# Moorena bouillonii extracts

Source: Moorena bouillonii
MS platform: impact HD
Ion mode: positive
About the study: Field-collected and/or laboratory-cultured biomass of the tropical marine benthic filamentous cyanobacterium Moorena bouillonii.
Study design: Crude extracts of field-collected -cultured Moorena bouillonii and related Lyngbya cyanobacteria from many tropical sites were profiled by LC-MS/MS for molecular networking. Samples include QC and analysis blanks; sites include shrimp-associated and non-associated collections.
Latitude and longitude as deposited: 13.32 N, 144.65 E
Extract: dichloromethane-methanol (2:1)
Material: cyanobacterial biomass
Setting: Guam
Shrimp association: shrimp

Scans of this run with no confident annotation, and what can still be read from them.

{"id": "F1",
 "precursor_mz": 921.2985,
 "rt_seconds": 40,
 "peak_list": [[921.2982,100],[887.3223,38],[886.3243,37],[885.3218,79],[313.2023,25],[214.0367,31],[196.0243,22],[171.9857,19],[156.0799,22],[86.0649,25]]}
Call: Precursor loses HCl to 885.3218.

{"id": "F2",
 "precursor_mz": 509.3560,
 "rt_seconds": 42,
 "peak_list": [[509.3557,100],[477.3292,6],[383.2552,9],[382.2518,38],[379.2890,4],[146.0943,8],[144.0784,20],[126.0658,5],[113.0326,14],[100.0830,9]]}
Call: Precursor loses CH4O to 477.3292. By mass alone: 126.0658 C5H8N3O+.

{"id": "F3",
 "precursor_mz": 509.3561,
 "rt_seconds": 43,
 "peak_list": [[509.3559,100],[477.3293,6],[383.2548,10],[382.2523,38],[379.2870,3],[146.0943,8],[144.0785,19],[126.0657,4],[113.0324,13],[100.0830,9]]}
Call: Precursor loses CH4O to 477.3293. By mass alone: 126.0657 C5H8N3O+.

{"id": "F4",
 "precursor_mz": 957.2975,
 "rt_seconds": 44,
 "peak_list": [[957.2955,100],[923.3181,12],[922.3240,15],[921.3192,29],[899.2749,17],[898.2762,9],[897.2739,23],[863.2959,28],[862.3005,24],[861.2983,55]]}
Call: Precursor loses HCl to 921.3192, C2H4O2 to 897.2739.

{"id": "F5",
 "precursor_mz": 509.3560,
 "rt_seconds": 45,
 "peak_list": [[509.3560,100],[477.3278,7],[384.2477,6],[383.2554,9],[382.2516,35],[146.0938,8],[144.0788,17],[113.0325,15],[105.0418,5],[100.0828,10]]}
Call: Precursor loses CH4O to 477.3278.

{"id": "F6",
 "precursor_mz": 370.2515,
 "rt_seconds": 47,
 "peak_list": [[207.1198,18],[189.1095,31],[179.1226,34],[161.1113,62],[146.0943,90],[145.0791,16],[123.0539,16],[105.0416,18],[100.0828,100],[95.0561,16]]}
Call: Unassigned.

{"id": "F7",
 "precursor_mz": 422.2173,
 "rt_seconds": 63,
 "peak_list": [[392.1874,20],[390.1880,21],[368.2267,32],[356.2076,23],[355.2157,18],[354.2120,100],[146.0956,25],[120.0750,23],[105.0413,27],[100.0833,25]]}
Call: Unassigned.

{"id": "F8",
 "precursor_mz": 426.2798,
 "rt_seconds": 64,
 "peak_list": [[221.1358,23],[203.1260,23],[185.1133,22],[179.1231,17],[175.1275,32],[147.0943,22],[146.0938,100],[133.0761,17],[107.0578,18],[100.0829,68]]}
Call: By mass alone: 133.0761 C8H9N2+.
